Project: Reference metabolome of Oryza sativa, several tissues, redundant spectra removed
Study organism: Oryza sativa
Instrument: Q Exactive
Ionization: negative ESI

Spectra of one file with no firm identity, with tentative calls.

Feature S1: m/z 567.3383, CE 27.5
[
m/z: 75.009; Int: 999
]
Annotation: Best ion formula, uncertain: C27H51O12-.
Peak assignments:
75.009 C2H3O3-

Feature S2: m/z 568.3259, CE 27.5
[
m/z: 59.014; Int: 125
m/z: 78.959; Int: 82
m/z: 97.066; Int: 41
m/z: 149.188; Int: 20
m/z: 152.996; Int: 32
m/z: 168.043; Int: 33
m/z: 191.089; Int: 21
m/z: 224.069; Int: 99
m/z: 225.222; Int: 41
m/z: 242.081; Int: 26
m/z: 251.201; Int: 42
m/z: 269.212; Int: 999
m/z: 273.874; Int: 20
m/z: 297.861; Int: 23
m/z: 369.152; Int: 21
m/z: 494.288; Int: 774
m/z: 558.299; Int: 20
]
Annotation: Tentatively the lipid LPC 16:1;O (C24H48NO8P, [M+CH3COO]-).
Peak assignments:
494.288 C23H45NO8P-
269.212 C16H29O3-
251.201 C16H27O2-
225.222 C15H29O-
224.069 C7H15NO5P-
97.066 C6H9O-
78.959 O3P-
59.014 C2H3O2-

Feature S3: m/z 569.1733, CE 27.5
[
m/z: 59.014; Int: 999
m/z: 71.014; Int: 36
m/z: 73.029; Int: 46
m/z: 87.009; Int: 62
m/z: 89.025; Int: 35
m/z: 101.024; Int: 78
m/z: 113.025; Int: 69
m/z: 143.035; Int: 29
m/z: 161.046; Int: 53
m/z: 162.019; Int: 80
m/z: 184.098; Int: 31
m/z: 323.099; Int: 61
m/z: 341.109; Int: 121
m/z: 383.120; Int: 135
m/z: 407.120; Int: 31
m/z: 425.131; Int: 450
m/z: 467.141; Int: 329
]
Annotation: Best ion formula, uncertain: C22H33O17-.
Peak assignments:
467.141 C18H27O14-
425.131 C16H25O13-
383.120 C14H23O12-
341.109 C12H21O11-
323.099 C12H19O10-
161.046 C6H9O5-
113.025 C5H5O3-
101.024 C4H5O3-
87.009 C3H3O3-
73.029 C3H5O2-
59.014 C2H3O2-

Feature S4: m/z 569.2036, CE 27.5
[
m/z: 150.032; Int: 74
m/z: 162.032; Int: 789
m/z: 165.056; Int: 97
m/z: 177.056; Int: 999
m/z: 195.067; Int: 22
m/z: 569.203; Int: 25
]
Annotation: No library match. Candidate ion formulas, none certain: C30H33O11- (100% of fragment height).

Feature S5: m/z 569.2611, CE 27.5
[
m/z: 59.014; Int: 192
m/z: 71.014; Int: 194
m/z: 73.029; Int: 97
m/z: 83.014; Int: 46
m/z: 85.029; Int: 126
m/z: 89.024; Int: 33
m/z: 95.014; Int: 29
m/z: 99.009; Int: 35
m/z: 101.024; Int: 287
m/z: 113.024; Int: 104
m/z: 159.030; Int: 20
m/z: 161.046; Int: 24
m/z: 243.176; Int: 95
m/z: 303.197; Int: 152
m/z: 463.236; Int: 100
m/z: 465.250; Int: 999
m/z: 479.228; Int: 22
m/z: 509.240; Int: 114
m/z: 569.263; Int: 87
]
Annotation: Best ion formula, uncertain: C28H41O12-.
Peak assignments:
569.263 C28H41O12- (precursor)
509.240 C26H37O10-
465.250 C25H37O8-
463.236 C25H35O8-
303.197 C19H27O3-
243.176 C17H23O-
113.024 C5H5O3-
101.024 C4H5O3-
85.029 C4H5O2-
83.014 C4H3O2-
73.029 C3H5O2-
71.014 C3H3O2-
59.014 C2H3O2-

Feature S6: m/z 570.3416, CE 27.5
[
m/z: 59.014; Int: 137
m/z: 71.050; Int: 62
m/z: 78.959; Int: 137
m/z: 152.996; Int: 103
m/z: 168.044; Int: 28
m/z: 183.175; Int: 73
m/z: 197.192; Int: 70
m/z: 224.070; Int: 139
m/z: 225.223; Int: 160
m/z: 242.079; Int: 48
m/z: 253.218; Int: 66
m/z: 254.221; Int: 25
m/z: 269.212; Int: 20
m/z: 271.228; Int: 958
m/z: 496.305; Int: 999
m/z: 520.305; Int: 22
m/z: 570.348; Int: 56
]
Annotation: Tentatively the lipid LPC 16:0;O (C24H50NO8P, [M+CH3COO]-).
Peak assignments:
570.348 C26H53NO10P- (precursor)
496.305 C23H47NO8P-
271.228 C16H31O3-
253.218 C16H29O2-
242.079 C7H17NO6P-
225.223 C15H29O-
224.070 C7H15NO5P-
197.192 C13H25O-
183.175 C12H23O-
152.996 C3H6O5P-
78.959 O3P-
71.050 C4H7O-
59.014 C2H3O2-

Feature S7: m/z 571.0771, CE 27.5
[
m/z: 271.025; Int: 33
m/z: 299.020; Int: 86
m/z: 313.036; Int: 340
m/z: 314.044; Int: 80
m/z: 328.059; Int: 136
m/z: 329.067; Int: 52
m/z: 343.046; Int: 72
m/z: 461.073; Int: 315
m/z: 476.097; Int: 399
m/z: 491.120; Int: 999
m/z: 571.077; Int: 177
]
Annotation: Likely formula C23H24O15S ([M-H]-, ion C23H23O15S-).
Peak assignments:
571.077 C23H23O15S- (precursor)
491.120 C23H23O12-
476.097 C22H20O12-•
461.073 C21H17O12-
343.046 C17H11O8-
329.067 C17H13O7-
328.059 C17H12O7-•
313.036 C16H9O7-

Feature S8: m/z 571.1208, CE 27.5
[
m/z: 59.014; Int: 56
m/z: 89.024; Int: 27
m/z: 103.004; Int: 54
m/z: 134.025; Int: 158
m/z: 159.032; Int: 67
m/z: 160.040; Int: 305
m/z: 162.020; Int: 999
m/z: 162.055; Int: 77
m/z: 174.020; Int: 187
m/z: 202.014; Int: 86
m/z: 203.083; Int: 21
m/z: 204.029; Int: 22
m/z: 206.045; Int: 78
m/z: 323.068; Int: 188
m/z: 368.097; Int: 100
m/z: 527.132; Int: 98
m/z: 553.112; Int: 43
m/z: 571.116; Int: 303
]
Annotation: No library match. Candidate ion formulas, none certain: C26H23N2O13- (98% of fragment height). Fragments with one fitting formula: 103.004 C3H3O4-, 59.014 C2H3O2-.

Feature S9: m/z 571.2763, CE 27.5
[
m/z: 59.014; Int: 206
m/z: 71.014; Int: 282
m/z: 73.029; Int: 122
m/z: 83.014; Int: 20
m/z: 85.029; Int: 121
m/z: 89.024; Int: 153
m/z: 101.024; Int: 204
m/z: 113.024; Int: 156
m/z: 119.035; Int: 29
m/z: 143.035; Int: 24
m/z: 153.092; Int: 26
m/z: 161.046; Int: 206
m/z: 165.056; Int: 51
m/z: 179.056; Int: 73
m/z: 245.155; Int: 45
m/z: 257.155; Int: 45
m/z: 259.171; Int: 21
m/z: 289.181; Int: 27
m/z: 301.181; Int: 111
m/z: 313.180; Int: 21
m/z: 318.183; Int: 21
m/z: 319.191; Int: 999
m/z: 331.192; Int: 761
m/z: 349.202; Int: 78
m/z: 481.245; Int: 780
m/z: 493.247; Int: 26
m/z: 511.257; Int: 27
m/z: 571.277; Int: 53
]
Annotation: Likely formula C26H40O10 ([M+CH3COO]-, ion C28H43O12-).
Peak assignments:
571.277 C28H43O12- (precursor)
481.245 C25H37O9-
349.202 C20H29O5-
331.192 C20H27O4-
319.191 C19H27O4-
301.181 C19H25O3-
257.155 C17H21O2-
245.155 C16H21O2-
179.056 C6H11O6-
165.056 C9H9O3-
161.046 C6H9O5-
113.024 C5H5O3-
101.024 C4H5O3-
89.024 C3H5O3-
85.029 C4H5O2-
73.029 C3H5O2-
71.014 C3H3O2-
59.014 C2H3O2-

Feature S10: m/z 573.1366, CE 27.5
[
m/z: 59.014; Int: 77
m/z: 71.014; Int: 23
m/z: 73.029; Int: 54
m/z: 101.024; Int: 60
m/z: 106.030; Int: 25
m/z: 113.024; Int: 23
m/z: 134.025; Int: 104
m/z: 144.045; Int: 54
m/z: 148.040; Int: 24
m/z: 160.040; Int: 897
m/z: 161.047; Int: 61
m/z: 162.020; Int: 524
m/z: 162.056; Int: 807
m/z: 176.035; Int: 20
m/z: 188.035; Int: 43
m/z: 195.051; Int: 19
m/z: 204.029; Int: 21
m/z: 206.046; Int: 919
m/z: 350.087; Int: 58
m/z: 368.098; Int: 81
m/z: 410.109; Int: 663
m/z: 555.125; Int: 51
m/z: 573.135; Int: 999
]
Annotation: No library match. Candidate ion formulas, none certain: C27H29N2O8S2- (100% of fragment height). Fragments with one fitting formula: 101.024 C4H5O3-, 73.029 C3H5O2-, 59.014 C2H3O2-.

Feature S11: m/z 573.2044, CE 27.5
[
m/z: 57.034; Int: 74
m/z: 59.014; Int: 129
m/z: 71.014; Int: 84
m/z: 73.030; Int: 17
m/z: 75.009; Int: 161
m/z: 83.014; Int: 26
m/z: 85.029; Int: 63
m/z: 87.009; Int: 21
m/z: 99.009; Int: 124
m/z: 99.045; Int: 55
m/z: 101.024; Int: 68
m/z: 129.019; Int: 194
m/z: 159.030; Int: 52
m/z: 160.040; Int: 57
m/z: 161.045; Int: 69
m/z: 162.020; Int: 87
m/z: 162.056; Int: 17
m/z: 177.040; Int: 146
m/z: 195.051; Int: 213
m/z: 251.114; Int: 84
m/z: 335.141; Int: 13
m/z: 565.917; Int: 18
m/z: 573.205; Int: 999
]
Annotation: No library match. Candidate ion formulas, none certain: C23H33N4O13- (98% of fragment height). Fragments with one fitting formula: 101.024 C4H5O3-, 99.045 C5H7O2-, 99.009 C4H3O3-, 87.009 C3H3O3-, 85.029 C4H5O2-, 83.014 C4H3O2-, 75.009 C2H3O3-, 73.030 C3H5O2-, 71.014 C3H3O2-, 59.014 C2H3O2-, 57.034 C3H5O-.

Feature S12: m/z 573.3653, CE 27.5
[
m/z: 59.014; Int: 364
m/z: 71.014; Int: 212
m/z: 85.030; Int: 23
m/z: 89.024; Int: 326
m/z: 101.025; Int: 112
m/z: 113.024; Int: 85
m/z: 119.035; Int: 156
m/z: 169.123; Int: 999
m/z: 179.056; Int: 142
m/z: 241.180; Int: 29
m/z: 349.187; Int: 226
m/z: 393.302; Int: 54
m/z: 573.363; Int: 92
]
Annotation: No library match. Candidate ion formulas, none certain: C30H53O10- (93% of fragment height); C31H49N4O6- (96% of fragment height). The first would be C28H50O8 as [M+CH3COO]-. If C30H53O10-: fragments: 393.302 C24H41O4-, 349.187 C16H29O8-, 179.056 C6H11O6-, 169.123 C10H17O2-, 119.035 C4H7O4-, 113.024 C5H5O3-, 101.025 C4H5O3-, 89.024 C3H5O3-, 71.014 C3H3O2-, 59.014 C2H3O2-.

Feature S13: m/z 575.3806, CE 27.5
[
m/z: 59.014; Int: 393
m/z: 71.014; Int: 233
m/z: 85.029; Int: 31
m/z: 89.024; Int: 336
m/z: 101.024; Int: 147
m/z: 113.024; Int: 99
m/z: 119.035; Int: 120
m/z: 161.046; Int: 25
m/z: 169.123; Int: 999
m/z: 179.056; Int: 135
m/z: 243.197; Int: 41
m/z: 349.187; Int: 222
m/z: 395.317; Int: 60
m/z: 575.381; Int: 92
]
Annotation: Best ion formula, uncertain: C30H55O10-.
Peak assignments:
575.381 C30H55O10- (precursor)
395.317 C24H43O4-
349.187 C16H29O8-
243.197 C14H27O3-
179.056 C6H11O6-
169.123 C10H17O2-
119.035 C4H7O4-
113.024 C5H5O3-
101.024 C4H5O3-
89.024 C3H5O3-
71.014 C3H3O2-
59.014 C2H3O2-

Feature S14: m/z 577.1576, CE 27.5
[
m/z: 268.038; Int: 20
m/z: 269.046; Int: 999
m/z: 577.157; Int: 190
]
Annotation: [M-H]- of C27H30O14; probably Rhoifolin, CC1OC(OC2C(Oc3cc(O)c4c(=O)cc(-c5ccc(O)cc5)oc4c3)OC(CO)C(O)C2O)C(O)C(O)C1O or a near isomer.
Structure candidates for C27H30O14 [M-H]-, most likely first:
Rhoifolin, CC1OC(OC2C(Oc3cc(O)c4c(=O)cc(-c5ccc(O)cc5)oc4c3)OC(CO)C(O)C2O)C(O)C(O)C1O, p=0.30
CC1OC(OC2C(Oc3ccc(-c4coc5cc(O)cc(O)c5c4=O)cc3)OC(CO)C(O)C2O)C(O)C(O)C1O, p=0.05
not listed, p=0.65
Peak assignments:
577.157 C27H29O14- (precursor)
269.046 C15H9O5-

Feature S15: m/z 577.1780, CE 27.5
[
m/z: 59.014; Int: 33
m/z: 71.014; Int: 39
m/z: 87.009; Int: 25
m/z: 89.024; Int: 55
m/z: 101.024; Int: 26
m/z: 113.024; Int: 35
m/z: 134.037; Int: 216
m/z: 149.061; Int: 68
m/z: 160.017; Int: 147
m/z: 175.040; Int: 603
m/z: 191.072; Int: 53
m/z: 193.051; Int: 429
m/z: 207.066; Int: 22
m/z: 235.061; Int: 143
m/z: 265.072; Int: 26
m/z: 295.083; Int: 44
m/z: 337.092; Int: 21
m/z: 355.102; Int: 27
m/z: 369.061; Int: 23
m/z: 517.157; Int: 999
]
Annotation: Likely formula C22H30O14 ([M+CH3COO]-, ion C24H33O16-).
Structure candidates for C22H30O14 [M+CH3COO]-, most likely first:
Arillatose B, COc1cc(C=CC(=O)OCC2OC(OC3(CO)OC(CO)C(O)C3O)C(O)C(O)C2O)ccc1O, p=0.15
not listed, p=0.85
Peak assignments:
517.157 C22H29O14-
295.083 C14H15O7-
235.061 C12H11O5-
193.051 C10H9O4-
191.072 C11H11O3-
175.040 C10H7O3-
149.061 C9H9O2-
134.037 C8H6O2-•
89.024 C3H5O3-

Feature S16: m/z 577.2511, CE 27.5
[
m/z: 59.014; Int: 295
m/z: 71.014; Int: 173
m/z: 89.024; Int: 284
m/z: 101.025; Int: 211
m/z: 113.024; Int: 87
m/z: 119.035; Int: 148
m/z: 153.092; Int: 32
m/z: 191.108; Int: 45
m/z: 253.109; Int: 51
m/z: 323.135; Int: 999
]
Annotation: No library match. Candidate ion formulas, none certain: C26H41O14- (98% of fragment height). If C26H41O14-: fragments: 323.135 C13H23O9-, 253.109 C13H17O5-, 191.108 C12H15O2-, 119.035 C4H7O4-, 113.024 C5H5O3-, 101.025 C4H5O3-, 89.024 C3H5O3-, 71.014 C3H3O2-, 59.014 C2H3O2-.

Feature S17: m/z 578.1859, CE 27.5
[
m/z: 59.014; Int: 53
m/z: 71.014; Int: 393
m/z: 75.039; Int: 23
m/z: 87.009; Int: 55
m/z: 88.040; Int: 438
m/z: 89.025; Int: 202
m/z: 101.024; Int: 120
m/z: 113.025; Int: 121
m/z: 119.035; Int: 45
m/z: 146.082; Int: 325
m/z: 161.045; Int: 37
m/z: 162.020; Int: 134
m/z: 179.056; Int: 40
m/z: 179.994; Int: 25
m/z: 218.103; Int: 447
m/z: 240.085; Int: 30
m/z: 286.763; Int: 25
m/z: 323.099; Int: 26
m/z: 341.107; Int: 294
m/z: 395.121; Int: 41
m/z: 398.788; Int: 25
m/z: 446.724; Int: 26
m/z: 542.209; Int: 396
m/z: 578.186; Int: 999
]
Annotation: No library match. Formula: undetermined. Losses from the precursor: HCl to 542.209. Fragments with one fitting formula: 146.082 C6H12NO3-, 113.025 C5H5O3-, 101.024 C4H5O3-, 89.025 C3H5O3-, 88.040 C3H6NO2-, 87.009 C3H3O3-, 71.014 C3H3O2-, 59.014 C2H3O2-. Commonly read as 113.025 (hexuronic acid or hexose fragment), 89.025 (lactate), though other structures fit.

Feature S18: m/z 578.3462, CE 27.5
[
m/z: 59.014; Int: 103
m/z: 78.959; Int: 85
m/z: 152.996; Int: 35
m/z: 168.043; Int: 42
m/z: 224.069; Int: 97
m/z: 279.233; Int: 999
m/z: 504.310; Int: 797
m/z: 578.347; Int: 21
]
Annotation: Tentatively the lipid LPC 18:2 (C26H50NO7P, [M+CH3COO]-).
Peak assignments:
578.347 C28H53NO9P- (precursor)
504.310 C25H47NO7P-
279.233 C18H31O2-
224.069 C7H15NO5P-
168.043 C4H11NO4P-
78.959 O3P-
59.014 C2H3O2-

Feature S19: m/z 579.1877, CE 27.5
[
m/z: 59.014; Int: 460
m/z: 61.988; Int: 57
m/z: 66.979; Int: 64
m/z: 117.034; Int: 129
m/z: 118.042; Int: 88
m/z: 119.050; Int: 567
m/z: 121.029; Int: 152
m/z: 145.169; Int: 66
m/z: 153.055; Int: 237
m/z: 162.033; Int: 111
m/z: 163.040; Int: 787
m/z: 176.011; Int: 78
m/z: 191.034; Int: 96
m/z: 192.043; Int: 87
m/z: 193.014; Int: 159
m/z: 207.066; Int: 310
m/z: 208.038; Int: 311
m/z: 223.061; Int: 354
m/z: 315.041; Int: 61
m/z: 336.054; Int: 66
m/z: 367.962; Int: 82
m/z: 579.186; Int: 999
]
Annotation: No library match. Candidate ion formulas, none certain: C31H31O11- (85% of fragment height). The first would be C31H32O11 as [M-H]-. If C31H31O11-: fragment formulas: 223.061 C11H11O5-, 207.066 C11H11O4-, 193.014 C9H5O5-, 191.034 C10H7O4-, 163.040 C9H7O3-, 153.055 C8H9O3-, 121.029 C7H5O2-, 119.050 C8H7O-, 117.034 C8H5O-, 59.014 C2H3O2-.
